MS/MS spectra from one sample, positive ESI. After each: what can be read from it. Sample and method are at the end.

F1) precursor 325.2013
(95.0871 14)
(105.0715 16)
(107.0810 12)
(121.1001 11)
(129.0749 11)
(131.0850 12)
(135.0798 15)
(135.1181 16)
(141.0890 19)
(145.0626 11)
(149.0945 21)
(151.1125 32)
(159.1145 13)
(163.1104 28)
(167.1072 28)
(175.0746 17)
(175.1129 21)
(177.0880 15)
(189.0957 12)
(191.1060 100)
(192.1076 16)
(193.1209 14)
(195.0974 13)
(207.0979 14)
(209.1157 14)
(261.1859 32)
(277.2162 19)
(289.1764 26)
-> Tentative composition C18H29O5+. Retention 5.0 min.

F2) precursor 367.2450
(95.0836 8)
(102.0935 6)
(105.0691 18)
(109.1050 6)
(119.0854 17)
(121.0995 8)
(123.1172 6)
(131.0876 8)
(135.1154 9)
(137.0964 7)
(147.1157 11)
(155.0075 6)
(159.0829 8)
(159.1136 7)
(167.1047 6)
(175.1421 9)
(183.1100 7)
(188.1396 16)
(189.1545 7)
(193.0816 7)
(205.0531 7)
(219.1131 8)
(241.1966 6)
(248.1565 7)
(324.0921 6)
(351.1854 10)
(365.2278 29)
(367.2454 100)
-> Tentative composition C19H36NaO5+. Retention 5.0 min.

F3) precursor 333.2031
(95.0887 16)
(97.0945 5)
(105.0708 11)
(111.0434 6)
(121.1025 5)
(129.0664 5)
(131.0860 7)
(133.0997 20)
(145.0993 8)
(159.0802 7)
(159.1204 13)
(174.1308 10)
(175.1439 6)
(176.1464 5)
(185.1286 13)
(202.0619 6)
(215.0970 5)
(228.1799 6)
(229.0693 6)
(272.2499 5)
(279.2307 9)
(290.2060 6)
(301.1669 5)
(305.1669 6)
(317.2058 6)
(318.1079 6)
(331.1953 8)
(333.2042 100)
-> Tentative composition C18H30NaO4+. A better scan would help confirm this. Retention 5.2 min.

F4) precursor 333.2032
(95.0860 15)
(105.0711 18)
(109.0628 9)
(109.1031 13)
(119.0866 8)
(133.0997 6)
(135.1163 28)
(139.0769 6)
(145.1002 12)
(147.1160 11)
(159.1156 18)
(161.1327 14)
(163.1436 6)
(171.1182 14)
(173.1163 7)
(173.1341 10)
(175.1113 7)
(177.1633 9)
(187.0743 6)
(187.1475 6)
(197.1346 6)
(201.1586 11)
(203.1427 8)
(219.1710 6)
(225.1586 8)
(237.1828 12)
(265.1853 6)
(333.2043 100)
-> Tentative composition C18H30NaO4+. Retention 5.2 min.

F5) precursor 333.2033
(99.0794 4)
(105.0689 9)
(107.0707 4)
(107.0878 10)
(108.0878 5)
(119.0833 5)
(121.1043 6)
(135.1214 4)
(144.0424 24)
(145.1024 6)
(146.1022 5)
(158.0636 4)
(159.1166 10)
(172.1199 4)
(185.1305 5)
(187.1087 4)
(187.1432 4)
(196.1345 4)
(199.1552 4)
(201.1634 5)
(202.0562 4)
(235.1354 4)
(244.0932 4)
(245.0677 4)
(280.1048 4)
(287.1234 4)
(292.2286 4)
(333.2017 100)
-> Tentative composition C18H30NaO4+. Retention 5.2 min.

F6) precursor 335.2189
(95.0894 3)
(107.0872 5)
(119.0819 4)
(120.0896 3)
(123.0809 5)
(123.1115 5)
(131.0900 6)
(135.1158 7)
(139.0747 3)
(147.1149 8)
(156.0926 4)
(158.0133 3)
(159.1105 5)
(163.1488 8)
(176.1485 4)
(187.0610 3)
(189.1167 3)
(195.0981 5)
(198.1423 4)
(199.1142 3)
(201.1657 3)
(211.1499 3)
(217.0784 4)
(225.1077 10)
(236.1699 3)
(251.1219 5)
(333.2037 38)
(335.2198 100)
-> Ion C18H32NaO4+, likely [M+Na]+ of C18H32O4; structure open. Retention 5.3 min.

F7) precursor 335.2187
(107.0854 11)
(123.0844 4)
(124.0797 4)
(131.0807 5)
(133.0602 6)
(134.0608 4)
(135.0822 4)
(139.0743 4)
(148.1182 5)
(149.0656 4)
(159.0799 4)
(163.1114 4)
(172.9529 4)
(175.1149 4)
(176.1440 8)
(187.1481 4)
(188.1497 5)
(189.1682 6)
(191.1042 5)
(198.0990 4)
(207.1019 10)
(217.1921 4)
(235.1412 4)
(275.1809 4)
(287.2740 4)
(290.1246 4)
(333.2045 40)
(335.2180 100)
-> Tentative composition C18H32NaO4+. Retention 5.3 min.

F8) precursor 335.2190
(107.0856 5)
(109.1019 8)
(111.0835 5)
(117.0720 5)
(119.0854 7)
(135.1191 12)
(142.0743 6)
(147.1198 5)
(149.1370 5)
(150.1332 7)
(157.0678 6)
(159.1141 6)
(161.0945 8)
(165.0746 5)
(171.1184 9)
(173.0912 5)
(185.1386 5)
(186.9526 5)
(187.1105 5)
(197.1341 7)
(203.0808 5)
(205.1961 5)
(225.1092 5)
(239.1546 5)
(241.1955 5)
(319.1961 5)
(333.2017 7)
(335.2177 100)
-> Tentative composition C18H32NaO4+. Retention 5.4 min.

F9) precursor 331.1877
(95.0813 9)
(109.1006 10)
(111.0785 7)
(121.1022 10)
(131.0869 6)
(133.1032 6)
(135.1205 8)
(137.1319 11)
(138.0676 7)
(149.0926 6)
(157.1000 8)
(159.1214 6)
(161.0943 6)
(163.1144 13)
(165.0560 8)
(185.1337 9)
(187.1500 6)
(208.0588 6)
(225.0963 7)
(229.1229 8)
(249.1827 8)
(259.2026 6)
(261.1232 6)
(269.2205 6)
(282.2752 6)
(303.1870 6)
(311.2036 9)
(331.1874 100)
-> Tentative composition C18H28NaO4+. Retention 5.4 min.

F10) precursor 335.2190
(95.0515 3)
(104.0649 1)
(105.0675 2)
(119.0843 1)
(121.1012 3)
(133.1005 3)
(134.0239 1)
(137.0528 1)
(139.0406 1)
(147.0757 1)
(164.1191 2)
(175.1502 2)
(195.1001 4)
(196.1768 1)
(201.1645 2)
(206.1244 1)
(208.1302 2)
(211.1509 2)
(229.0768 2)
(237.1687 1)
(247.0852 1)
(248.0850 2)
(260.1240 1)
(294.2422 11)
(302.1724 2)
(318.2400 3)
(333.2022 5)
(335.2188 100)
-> Tentative composition C18H32NaO4+. Retention 5.4 min.

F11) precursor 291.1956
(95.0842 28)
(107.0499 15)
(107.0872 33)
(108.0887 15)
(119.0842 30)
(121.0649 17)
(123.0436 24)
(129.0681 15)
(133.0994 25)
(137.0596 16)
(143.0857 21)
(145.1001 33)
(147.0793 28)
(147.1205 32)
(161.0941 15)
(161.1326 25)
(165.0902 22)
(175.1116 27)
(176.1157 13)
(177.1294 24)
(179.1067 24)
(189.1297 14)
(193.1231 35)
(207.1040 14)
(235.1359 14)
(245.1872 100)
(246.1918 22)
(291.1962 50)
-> The ion is C18H27O3+. A better scan would help confirm this. Retention 5.4 min.

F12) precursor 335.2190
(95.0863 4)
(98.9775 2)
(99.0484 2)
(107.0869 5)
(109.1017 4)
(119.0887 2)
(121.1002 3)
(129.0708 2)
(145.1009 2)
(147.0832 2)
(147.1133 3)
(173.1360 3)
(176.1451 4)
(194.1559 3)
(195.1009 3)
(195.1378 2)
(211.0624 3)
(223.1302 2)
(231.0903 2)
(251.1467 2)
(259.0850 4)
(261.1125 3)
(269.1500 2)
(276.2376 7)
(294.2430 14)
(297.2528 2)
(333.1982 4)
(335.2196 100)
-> Tentative composition C18H32NaO4+. A better scan would help confirm this. Retention 5.4 min.

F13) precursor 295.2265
(95.0852 82) <C7H11+>
(97.0641 40) <C6H9O+>
(105.0702 72) <C8H9+>
(107.0853 97) <C8H11+>
(108.0899 28)
(109.0653 36) <C7H9O+>
(109.1025 55)
(117.0714 50)
(119.0857 92) <C9H11+>
(121.1017 70)
(123.1154 26)
(125.0939 30)
(131.0851 30) <C10H11+>
(133.1024 48)
(135.1182 81)
(139.1105 41)
(145.0967 33)
(147.1181 100)
(149.1324 30) <C11H17+>
(151.1114 44) <C10H15O+>
(159.1165 41) <C12H15+>
(161.1327 38) <C12H17+>
(165.1274 81) <C11H17O+>
(175.1109 27)
(177.1256 33)
(179.1445 26)
(185.1355 26)
(277.2148 83) <C18H29O2+ (H2O lost)>
-> The ion is C18H31O3+. Confidence 1.00. Retention 5.5 min.

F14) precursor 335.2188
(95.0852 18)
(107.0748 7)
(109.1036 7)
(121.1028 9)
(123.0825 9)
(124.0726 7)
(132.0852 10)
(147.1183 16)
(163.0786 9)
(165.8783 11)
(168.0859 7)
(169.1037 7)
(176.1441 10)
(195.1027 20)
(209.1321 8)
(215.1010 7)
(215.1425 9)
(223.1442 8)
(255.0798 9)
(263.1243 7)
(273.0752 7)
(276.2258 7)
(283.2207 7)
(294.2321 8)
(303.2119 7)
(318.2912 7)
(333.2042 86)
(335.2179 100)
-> Ion C18H32NaO4+, likely [M+Na]+ of C18H32O4; structure open. Retention 5.5 min.

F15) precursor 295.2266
(95.0496 20) <C6H7O+>
(95.0854 69) <C7H11+>
(97.1009 21) <C7H13+>
(105.0703 39) <C8H9+>
(107.0860 67) <C8H11+>
(109.0652 17) <C7H9O+>
(109.1012 36) <C8H13+>
(117.0696 16) <C9H9+>
(119.0860 58) <C9H11+>
(121.1003 31)
(123.1165 19) <C9H15+>
(125.0955 19) <C8H13O+>
(129.0702 14) <C10H9+>
(131.0863 18) <C10H11+>
(133.1013 53)
(135.1169 30) <C10H15+>
(137.0941 20)
(145.1008 37)
(147.1163 40) <C11H15+>
(149.1327 28) <C11H17+>
(151.1125 74) <C10H15O+>
(161.1330 30) <C12H17+>
(163.1123 44) <C11H15O+>
(165.1268 16) <C11H17O+>
(179.1416 26)
(277.2154 100) <C18H29O2+ (H2O lost)>
(278.2186 17)
(279.1964 20) <C17H27O3+ (CH4 lost)>
-> Ion C18H31O3+, likely [M+H]+ of C18H30O3; structure open. Confidence 0.84. Retention 5.5 min.

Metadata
Source: Atta texana
MS platform: maXis
This injection: extract: dichloromethane-methanol (2:1); setting: fungus garden layer A; method: C18 reversed phase LC, maXis Q-TOF, ESI positive; material: fungus garden
Dataset: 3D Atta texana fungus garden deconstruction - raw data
Tags: Atta texana, Fungus-growing Atta texana
